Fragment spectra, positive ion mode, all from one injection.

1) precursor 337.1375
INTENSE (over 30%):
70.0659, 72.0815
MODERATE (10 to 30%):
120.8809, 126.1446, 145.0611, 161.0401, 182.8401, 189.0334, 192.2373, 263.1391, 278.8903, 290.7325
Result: Precursor loses C2H2O3 to 263.1391. Low-mass fragments fit 145.0611 C5H9N2O3+, 72.0815 C4H10N+, 70.0659 C4H8N+.

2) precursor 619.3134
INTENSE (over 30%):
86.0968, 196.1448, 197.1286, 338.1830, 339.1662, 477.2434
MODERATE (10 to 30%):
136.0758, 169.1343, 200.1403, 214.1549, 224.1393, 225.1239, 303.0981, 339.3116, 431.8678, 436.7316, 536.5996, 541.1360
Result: Low-mass fragments fit 169.1343 C9H17N2O+, 136.0758 C8H10NO+, 86.0968 C5H12N+.

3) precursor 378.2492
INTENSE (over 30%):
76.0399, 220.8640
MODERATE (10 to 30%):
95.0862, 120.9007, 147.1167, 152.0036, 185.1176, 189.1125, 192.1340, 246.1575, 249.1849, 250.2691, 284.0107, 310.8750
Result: Low-mass fragments fit 95.0862 C7H11+, 76.0399 C2H6NO2+.

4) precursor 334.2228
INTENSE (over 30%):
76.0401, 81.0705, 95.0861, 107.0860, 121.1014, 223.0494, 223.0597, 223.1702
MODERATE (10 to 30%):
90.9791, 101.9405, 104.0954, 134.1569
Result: Low-mass fragments fit 121.1014 C9H13+, 107.0860 C8H11+, 95.0861 C7H11+, 81.0705 C6H9+, 76.0401 C2H6NO2+.

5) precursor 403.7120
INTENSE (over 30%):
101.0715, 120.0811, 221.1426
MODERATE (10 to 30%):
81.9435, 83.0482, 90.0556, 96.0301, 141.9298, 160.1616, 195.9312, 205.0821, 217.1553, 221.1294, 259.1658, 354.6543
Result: Low-mass fragments fit 120.0811 C8H10N+, 101.0715 C4H9N2O+, 90.0556 C3H8NO2+.

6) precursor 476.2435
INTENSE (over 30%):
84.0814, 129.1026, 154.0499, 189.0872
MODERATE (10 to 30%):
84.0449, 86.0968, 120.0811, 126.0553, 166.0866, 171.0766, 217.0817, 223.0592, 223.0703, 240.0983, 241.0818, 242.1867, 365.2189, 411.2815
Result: Low-mass fragments fit 171.0766 C7H11N2O3+, 129.1026 C6H13N2O+, 126.0553 C6H8NO2+, 120.0811 C8H10N+, 86.0968 C5H12N+, 84.0814 C5H10N+, 84.0449 C4H6NO+.

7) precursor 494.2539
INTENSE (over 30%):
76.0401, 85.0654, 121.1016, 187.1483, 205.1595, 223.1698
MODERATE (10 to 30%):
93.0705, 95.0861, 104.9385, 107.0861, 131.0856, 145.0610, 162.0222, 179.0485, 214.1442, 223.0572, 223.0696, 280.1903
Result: Low-mass fragments fit 145.0610 C5H9N2O3+, 131.0856 C10H11+, 121.1016 C9H13+, 107.0861 C8H11+, 95.0861 C7H11+, 93.0705 C7H9+, 85.0654 C5H9O+, 76.0401 C2H6NO2+.

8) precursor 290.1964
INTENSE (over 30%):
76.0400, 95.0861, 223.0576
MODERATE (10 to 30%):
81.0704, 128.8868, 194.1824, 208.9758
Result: Ion formula probably C14H28NO5+.
Peak assignments: 76.0400: C2H6NO2+ | 81.0704: C6H9+ | 95.0861: C7H11+
